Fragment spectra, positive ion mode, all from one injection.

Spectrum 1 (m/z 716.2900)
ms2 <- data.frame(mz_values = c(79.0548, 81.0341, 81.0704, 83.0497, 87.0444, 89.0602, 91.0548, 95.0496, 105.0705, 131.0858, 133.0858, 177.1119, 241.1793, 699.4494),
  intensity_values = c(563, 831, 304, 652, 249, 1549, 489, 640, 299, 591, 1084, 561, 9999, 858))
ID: By mass alone: 131.0858 C10H11+, 95.0496 C6H7O+, 89.0602 C4H9O2+, 83.0497 C5H7O+, 81.0341 C5H5O+, 79.0548 C6H7+. Often a marker: 89.0602 (polyethylene glycol unit); isomers are possible. Formula: undetermined. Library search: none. It comes off at 328 s.

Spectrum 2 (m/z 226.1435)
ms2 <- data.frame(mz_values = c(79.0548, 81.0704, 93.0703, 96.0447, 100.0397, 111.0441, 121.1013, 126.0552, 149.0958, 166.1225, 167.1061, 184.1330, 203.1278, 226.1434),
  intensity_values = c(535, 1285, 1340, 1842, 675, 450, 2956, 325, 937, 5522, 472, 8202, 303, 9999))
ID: By mass alone: 166.1225 C10H16NO+, 149.0958 C10H13O+, 121.1013 C9H13+, 111.0441 C6H7O2+, 100.0397 C4H6NO2+, 96.0447 C5H6NO+, 93.0703 C7H9+, 81.0704 C6H9+, 79.0548 C6H7+. Formula: undetermined. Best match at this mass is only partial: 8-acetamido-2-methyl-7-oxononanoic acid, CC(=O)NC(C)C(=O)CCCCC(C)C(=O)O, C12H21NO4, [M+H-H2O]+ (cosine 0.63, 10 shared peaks). It comes off at 300 s.

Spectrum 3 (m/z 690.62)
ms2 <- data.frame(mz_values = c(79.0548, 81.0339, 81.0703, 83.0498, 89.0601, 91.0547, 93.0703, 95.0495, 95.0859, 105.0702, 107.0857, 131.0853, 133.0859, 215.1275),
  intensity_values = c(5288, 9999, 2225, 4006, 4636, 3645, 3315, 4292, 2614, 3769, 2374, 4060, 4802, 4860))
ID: By mass alone: 131.0853 C10H11+, 107.0857 C8H11+, 105.0702 C8H9+, 95.0859 C7H11+, 95.0495 C6H7O+, 93.0703 C7H9+, 91.0547 C7H7+, 89.0601 C4H9O2+, 83.0498 C5H7O+, 81.0703 C6H9+, 81.0339 C5H5O+, 79.0548 C6H7+. Often a marker: 91.0547 (benzyl or tropylium), 89.0601 (polyethylene glycol unit); isomers are possible. Formula: undetermined. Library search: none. It comes off at 291 s.

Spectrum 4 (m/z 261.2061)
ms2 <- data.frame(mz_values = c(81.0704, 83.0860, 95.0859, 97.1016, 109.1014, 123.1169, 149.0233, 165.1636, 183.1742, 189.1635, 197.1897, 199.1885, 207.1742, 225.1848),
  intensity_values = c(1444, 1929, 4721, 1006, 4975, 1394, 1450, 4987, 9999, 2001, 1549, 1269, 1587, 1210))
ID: By mass alone: 97.1016 C7H13+, 83.0860 C6H11+. Formula: undetermined. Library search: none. It comes off at 316 s.

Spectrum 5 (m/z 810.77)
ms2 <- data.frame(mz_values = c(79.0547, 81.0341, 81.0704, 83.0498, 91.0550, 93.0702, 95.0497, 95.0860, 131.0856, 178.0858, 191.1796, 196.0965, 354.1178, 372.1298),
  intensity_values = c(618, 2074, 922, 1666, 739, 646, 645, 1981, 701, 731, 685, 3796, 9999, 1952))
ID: By mass alone: 131.0856 C10H11+, 95.0860 C7H11+, 95.0497 C6H7O+, 93.0702 C7H9+, 83.0498 C5H7O+, 81.0704 C6H9+, 81.0341 C5H5O+, 79.0547 C6H7+. Formula: undetermined. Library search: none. It comes off at 348 s.

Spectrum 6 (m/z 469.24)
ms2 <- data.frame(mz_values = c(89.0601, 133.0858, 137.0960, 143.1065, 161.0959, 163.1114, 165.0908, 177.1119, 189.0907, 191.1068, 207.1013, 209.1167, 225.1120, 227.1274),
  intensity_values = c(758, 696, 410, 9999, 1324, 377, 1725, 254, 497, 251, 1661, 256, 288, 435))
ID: By mass alone: 143.1065 C8H15O2+, 89.0601 C4H9O2+. Formula: undetermined. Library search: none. It comes off at 294 s.

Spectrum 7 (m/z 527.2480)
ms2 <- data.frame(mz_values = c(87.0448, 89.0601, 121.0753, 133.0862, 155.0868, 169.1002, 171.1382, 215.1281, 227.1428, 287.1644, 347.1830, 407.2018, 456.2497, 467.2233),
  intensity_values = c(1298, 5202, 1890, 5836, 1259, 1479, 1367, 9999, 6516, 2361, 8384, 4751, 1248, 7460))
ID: Tentative composition C27H41O8S+. The selected precursor is its M+2 isotope peak. It comes off at 324 s.

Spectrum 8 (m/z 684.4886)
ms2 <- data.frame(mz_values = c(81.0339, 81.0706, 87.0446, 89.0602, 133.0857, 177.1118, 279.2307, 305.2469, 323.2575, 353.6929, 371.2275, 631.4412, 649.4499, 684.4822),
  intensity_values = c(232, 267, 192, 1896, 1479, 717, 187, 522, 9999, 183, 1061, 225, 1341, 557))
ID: By mass alone: 89.0602 C4H9O2+. Often a marker: 89.0602 (polyethylene glycol unit); isomers are possible. Formula: undetermined. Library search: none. It comes off at 360 s.

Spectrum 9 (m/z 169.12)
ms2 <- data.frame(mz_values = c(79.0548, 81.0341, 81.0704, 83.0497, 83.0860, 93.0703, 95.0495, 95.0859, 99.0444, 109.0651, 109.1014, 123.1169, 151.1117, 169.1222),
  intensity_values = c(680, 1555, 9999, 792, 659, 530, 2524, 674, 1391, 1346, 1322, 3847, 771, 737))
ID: By mass alone: 109.0651 C7H9O+, 95.0859 C7H11+, 95.0495 C6H7O+, 93.0703 C7H9+. Formula: undetermined. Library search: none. It comes off at 345 s.

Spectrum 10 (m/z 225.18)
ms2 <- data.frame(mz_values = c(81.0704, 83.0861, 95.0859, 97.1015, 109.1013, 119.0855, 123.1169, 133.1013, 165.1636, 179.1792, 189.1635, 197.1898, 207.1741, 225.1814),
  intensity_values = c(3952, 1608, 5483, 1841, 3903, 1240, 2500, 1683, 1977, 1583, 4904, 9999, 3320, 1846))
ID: Formula: undetermined. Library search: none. It comes off at 315 s.

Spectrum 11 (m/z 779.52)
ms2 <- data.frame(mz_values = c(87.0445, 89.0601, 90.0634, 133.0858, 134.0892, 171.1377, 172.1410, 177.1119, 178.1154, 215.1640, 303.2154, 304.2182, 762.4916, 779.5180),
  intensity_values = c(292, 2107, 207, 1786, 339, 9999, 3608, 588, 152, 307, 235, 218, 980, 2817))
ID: By mass alone: 171.1377 C10H19O2+, 89.0601 C4H9O2+. Often a marker: 89.0601 (polyethylene glycol unit); isomers are possible. Formula: undetermined. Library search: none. It comes off at 340 s.

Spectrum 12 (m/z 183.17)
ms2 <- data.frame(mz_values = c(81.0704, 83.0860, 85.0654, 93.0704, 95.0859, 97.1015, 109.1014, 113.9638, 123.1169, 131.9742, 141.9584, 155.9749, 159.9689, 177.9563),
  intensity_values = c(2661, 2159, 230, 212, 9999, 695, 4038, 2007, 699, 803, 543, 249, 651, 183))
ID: Formula: undetermined. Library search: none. It comes off at 316 s.

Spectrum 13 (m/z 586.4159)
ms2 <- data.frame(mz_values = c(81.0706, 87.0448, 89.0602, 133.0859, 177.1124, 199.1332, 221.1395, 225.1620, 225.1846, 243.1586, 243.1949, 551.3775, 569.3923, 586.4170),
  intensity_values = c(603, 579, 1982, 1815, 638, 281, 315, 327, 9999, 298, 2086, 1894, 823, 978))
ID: By mass alone: 89.0602 C4H9O2+. Often a marker: 89.0602 (polyethylene glycol unit); isomers are possible. Formula: undetermined. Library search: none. It comes off at 315 s.

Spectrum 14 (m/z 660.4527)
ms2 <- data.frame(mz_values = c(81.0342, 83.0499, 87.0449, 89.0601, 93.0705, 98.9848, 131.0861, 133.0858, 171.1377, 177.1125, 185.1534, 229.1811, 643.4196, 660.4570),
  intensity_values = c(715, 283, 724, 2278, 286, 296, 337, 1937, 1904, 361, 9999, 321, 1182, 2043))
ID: By mass alone: 171.1377 C10H19O2+, 89.0601 C4H9O2+. Often a marker: 89.0601 (polyethylene glycol unit); isomers are possible. Formula: undetermined. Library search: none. It comes off at 361 s.

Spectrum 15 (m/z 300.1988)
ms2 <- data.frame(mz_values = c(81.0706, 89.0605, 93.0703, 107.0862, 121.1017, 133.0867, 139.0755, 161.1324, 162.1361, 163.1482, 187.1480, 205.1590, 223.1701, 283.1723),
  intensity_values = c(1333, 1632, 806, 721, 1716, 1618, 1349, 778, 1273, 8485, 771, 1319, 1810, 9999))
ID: By mass alone: 163.1482 C12H19+, 139.0755 C8H11O2+, 121.1017 C9H13+, 107.0862 C8H11+, 93.0703 C7H9+. Formula: undetermined. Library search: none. It comes off at 317 s.

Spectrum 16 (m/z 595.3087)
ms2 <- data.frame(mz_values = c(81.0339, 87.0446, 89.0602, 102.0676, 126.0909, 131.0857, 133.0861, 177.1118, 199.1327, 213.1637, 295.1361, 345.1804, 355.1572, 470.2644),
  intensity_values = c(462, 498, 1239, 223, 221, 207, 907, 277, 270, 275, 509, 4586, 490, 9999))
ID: By mass alone: 89.0602 C4H9O2+. Formula: undetermined. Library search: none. It comes off at 296 s.

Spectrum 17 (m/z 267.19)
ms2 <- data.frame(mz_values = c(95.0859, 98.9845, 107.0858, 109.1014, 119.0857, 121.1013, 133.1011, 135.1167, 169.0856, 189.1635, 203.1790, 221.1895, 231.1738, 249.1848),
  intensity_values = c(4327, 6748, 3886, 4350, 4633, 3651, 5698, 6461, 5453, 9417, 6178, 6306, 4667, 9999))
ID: By mass alone: 135.1167 C10H15+, 121.1013 C9H13+, 119.0857 C9H11+, 109.1014 C8H13+, 107.0858 C8H11+, 95.0859 C7H11+. Formula: undetermined. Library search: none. It comes off at 350 s.

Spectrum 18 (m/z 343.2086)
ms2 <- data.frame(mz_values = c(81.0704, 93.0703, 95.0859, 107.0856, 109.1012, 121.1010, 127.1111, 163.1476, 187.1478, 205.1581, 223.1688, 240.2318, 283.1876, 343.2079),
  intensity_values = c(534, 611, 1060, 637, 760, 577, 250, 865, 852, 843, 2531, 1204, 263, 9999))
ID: By mass alone: 163.1476 C12H19+, 121.1010 C9H13+, 109.1012 C8H13+, 107.0856 C8H11+, 95.0859 C7H11+, 93.0703 C7H9+, 81.0704 C6H9+. Formula: undetermined. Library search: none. It comes off at 336 s.

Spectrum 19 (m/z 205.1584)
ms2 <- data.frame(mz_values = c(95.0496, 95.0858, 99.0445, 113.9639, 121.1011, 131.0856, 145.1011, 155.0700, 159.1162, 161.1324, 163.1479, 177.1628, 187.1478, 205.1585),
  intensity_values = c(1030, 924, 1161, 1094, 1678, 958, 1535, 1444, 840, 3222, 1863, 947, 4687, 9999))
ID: By mass alone: 163.1479 C12H19+, 161.1324 C12H17+, 145.1011 C11H13+, 131.0856 C10H11+, 121.1011 C9H13+, 95.0858 C7H11+, 95.0496 C6H7O+. Formula: undetermined. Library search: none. It comes off at 365 s.

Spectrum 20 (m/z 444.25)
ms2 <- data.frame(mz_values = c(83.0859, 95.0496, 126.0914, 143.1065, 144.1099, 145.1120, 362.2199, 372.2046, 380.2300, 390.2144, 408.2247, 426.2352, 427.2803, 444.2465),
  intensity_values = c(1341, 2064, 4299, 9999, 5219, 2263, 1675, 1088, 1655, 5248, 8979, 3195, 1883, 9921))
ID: By mass alone: 143.1065 C8H15O2+, 126.0914 C7H12NO+, 95.0496 C6H7O+, 83.0859 C6H11+. Formula: undetermined. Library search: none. It comes off at 290 s.

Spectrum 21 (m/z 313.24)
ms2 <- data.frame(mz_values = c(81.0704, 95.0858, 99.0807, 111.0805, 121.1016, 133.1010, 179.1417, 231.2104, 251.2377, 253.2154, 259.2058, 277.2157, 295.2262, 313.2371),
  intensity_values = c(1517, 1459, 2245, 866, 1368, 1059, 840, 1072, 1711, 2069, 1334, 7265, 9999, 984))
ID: By mass alone: 121.1016 C9H13+, 111.0805 C7H11O+, 99.0807 C6H11O+, 95.0858 C7H11+, 81.0704 C6H9+. Formula: undetermined. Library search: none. It comes off at 367 s.

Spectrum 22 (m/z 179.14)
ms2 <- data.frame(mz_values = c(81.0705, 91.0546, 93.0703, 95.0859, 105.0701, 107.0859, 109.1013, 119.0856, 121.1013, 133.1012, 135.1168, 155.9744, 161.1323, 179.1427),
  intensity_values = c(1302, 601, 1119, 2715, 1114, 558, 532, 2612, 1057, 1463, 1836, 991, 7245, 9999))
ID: By mass alone: 135.1168 C10H15+, 121.1013 C9H13+, 119.0856 C9H11+, 109.1013 C8H13+, 105.0701 C8H9+. Formula: undetermined. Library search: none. It comes off at 308 s.

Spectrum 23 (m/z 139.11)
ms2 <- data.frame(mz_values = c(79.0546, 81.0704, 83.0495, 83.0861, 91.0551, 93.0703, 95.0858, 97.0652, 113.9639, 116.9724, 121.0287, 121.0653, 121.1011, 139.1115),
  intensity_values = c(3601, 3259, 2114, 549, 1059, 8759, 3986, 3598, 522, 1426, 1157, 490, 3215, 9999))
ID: By mass alone: 121.1011 C9H13+, 95.0858 C7H11+, 93.0703 C7H9+, 83.0861 C6H11+, 81.0704 C6H9+, 79.0546 C6H7+. Formula: undetermined. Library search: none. It comes off at 364 s.

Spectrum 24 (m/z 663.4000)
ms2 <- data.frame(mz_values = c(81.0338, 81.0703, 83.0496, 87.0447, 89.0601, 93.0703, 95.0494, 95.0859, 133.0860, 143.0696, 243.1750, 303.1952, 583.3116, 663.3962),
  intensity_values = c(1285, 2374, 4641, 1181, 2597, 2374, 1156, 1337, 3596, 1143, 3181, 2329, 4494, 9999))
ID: By mass alone: 95.0859 C7H11+, 95.0494 C6H7O+, 93.0703 C7H9+, 89.0601 C4H9O2+, 87.0447 C4H7O2+, 83.0496 C5H7O+, 81.0703 C6H9+, 81.0338 C5H5O+. Often a marker: 89.0601 (polyethylene glycol unit); isomers are possible. Formula: undetermined. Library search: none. It comes off at 329 s.

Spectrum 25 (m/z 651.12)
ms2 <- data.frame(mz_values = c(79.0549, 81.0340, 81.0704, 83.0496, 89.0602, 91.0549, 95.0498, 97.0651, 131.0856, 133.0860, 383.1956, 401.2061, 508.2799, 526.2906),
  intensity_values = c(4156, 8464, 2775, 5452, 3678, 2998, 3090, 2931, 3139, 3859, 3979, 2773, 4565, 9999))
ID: By mass alone: 131.0856 C10H11+, 97.0651 C6H9O+, 95.0498 C6H7O+, 91.0549 C7H7+, 89.0602 C4H9O2+, 83.0496 C5H7O+, 81.0704 C6H9+, 81.0340 C5H5O+. Often a marker: 91.0549 (benzyl or tropylium), 89.0602 (polyethylene glycol unit); isomers are possible. Formula: undetermined. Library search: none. It comes off at 293 s.

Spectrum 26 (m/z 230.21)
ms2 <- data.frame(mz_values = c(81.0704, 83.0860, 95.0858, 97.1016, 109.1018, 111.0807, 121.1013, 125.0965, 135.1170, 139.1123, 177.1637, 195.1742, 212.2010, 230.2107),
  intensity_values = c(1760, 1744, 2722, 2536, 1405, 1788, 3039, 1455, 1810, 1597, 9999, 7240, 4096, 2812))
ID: By mass alone: 97.1016 C7H13+, 83.0860 C6H11+. Formula: undetermined. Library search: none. It comes off at 290 s.

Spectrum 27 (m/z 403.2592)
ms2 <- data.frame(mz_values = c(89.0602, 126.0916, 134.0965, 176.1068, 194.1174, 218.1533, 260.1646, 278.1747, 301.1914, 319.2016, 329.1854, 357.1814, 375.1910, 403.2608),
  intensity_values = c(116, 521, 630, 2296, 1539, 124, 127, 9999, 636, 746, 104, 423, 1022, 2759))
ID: By mass alone: 134.0965 C9H12N+, 126.0916 C7H12NO+. Formula: undetermined. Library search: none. It comes off at 306 s.

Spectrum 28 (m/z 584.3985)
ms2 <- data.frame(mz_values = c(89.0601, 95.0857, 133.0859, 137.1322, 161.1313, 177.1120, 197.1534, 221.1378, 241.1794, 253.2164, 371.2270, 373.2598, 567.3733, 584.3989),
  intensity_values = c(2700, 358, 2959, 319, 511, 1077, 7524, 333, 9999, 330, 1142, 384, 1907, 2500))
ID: By mass alone: 89.0601 C4H9O2+. Often a marker: 89.0601 (polyethylene glycol unit); isomers are possible. Formula: undetermined. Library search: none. It comes off at 360 s.

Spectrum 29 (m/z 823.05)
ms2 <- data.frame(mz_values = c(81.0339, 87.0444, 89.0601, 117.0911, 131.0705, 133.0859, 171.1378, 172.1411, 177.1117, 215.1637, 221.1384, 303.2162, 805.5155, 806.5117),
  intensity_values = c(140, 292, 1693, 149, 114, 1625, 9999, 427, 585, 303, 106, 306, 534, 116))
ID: By mass alone: 171.1378 C10H19O2+, 89.0601 C4H9O2+. Often a marker: 89.0601 (polyethylene glycol unit); isomers are possible. Formula: undetermined. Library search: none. It comes off at 338 s.

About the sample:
Species: Homo sapiens
Mass spectrometer: Q Exactive
This injection: method: Q Exactive; material: feces
Title: AMG SeedGrant
